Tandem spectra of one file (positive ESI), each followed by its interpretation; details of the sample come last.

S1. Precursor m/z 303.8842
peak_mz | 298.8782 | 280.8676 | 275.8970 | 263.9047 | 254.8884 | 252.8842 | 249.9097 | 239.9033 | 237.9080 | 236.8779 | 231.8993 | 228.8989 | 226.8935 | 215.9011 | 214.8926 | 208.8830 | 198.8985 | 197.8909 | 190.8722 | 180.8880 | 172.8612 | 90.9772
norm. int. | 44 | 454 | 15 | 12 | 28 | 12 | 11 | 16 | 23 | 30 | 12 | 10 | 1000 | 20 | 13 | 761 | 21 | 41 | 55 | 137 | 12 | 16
Reads as inorganic or metal-containing ion. (p = 0.80). tR 10.5 min.

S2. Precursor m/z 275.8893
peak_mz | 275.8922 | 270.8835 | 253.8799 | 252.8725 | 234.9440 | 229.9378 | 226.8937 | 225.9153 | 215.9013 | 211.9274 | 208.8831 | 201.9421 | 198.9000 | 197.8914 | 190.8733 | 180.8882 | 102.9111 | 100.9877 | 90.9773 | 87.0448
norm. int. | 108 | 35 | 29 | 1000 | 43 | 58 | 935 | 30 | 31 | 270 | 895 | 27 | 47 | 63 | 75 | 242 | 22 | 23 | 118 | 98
Reads as inorganic or metal-containing ion. (p = 0.80). tR 10.5 min.

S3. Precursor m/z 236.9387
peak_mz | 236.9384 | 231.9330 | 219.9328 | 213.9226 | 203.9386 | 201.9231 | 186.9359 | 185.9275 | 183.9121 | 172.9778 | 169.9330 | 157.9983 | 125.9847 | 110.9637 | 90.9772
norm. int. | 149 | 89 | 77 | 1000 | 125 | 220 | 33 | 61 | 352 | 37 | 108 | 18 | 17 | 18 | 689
Reads as inorganic or metal-containing ion. (p = 0.80). tR 10.5 min.

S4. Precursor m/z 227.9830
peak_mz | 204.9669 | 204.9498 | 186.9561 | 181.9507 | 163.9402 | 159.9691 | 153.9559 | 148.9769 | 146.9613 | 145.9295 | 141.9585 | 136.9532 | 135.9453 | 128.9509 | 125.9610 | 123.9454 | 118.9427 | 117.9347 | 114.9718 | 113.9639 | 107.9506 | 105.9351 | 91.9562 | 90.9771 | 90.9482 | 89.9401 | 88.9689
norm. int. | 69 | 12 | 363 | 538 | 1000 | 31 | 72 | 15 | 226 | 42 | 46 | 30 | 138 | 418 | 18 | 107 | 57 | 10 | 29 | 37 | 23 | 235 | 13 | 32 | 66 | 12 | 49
Reads as inorganic or metal-containing ion. (p = 0.80). tR 10.5 min.

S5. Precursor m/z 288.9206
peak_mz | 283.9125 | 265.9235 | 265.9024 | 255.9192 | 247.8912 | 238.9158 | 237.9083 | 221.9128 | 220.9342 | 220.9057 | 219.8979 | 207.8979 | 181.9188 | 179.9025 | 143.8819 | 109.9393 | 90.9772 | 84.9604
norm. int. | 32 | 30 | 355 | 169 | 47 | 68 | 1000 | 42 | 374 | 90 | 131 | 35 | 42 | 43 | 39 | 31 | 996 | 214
Reads as inorganic or metal-containing ion. (p = 0.80). tR 10.5 min.

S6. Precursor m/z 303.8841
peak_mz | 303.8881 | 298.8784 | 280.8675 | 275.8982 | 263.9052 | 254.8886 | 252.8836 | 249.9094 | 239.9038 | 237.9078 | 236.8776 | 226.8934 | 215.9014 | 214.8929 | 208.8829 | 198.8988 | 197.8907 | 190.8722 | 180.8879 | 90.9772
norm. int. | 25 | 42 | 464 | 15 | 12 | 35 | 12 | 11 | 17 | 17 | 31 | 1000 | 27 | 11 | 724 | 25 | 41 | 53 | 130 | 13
Reads as inorganic or metal-containing ion. (p = 0.80). tR 10.5 min.

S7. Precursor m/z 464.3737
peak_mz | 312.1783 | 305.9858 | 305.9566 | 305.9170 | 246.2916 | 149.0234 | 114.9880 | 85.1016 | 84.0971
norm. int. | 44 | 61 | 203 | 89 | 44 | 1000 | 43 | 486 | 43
ann | - | - | - | - | - | C8H5O3+ | - | C6H13+ | -
Ion C28H50NO4+, likely [M+NH4]+ of C28H46O4; structure open. Class: Benzene and substituted derivatives. (p = 0.70). tR 10.6 min.
Possible structures for C28H46O4 [M+NH4]+ (probability): Didecyl phthalate, CCCCCCCCCCOC(=O)c1ccccc1C(=O)OCCCCCCCCCC: 30% | none of these: 70%

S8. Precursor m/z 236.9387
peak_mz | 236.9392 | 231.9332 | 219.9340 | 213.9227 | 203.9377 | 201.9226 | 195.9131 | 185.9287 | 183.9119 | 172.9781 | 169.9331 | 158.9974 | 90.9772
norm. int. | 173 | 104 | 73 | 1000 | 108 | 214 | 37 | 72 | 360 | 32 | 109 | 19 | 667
Reads as inorganic or metal-containing ion. (p = 0.80). tR 10.6 min.

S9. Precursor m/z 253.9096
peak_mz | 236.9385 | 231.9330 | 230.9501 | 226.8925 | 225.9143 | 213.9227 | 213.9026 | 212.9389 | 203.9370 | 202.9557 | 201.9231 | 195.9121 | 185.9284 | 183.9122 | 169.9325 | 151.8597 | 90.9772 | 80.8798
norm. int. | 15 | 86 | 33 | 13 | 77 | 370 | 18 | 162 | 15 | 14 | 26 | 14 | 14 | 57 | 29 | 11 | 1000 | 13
Reads as inorganic or metal-containing ion. (p = 0.80). tR 10.6 min.

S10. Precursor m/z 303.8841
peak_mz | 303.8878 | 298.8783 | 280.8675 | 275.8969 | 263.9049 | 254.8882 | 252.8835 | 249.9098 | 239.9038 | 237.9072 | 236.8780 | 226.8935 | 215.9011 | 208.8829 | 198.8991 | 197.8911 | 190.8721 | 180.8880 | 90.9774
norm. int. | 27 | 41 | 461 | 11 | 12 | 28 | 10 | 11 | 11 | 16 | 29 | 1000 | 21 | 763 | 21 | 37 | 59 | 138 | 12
Reads as inorganic or metal-containing ion. (p = 0.80). tR 10.6 min.

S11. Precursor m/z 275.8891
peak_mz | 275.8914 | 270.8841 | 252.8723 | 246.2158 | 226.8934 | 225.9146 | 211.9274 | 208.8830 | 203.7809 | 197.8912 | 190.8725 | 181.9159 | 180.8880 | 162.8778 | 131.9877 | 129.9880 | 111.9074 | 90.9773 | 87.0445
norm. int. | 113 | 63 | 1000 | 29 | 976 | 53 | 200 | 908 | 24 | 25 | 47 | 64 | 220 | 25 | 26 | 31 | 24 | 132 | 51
Reads as inorganic or metal-containing ion. (p = 0.80). tR 10.6 min.

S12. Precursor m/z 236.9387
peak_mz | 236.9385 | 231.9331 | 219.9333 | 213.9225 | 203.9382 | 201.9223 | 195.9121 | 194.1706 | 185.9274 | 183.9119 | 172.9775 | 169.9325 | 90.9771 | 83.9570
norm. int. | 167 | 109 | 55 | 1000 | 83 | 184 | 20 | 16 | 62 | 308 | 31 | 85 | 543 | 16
Reads as inorganic or metal-containing ion. (p = 0.80). tR 10.7 min.

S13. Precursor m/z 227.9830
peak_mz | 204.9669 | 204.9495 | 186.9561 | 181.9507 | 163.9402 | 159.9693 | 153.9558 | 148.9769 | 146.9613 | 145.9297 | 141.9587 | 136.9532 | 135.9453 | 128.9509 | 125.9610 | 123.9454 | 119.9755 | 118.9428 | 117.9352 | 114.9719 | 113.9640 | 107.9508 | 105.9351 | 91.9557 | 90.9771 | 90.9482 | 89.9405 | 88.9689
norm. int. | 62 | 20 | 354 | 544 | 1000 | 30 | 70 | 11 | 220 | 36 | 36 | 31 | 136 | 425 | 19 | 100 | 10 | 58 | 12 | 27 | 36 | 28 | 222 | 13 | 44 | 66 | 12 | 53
Reads as inorganic or metal-containing ion. (p = 0.80). tR 10.7 min.

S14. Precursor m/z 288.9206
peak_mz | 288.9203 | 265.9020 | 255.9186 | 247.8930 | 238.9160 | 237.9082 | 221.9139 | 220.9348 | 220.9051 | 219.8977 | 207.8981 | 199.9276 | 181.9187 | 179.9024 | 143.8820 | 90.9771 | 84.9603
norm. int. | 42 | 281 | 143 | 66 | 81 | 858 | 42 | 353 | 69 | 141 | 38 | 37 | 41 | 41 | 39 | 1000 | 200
Reads as inorganic or metal-containing ion. (p = 0.80). tR 10.7 min.

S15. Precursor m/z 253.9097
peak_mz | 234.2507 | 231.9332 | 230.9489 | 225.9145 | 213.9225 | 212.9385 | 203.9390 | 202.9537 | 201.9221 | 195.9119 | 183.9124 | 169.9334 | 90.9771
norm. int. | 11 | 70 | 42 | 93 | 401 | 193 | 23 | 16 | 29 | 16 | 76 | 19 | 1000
Reads as inorganic or metal-containing ion. (p = 0.80). tR 10.7 min.

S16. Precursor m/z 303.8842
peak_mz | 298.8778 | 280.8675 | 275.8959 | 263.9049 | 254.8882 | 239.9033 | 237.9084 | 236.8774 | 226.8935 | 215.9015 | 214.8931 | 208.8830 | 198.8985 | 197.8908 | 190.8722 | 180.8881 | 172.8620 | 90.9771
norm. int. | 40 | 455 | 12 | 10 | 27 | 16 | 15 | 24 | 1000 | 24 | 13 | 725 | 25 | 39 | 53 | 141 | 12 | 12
Reads as inorganic or metal-containing ion. (p = 0.80). tR 10.7 min.

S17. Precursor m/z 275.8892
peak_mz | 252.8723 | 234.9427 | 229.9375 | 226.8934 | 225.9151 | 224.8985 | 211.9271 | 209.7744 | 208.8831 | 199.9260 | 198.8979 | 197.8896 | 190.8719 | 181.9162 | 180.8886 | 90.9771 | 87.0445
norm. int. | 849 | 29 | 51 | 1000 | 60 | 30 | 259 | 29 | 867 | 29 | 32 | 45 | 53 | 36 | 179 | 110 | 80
Reads as inorganic or metal-containing ion. (p = 0.80). tR 10.7 min.

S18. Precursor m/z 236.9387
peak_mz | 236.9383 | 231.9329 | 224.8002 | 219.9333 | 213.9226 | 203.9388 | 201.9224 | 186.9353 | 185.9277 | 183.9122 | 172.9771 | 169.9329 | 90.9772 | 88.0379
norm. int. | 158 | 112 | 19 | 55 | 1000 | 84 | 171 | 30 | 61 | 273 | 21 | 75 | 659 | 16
Reads as inorganic or metal-containing ion. (p = 0.80). tR 10.8 min.

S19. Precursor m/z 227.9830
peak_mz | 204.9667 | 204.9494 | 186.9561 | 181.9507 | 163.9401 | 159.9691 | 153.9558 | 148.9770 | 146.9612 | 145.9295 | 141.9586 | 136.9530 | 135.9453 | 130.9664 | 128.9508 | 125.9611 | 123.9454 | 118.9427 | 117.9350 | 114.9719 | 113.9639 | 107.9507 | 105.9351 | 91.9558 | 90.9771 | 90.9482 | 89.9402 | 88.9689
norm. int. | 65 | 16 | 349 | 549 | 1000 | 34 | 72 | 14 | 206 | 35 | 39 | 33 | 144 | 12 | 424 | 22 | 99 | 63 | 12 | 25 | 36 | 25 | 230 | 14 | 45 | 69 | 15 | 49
Reads as inorganic or metal-containing ion. (p = 0.80). tR 10.8 min.

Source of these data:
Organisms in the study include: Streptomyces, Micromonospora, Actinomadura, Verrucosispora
Acquired on: Q Exactive
This injection: medium: medium A1; extract: ethyl acetate; method: Q Exactive, C18, positive mode; time: 7 days; strain: PTE-063; material: bacterial culture crude extract
Dataset: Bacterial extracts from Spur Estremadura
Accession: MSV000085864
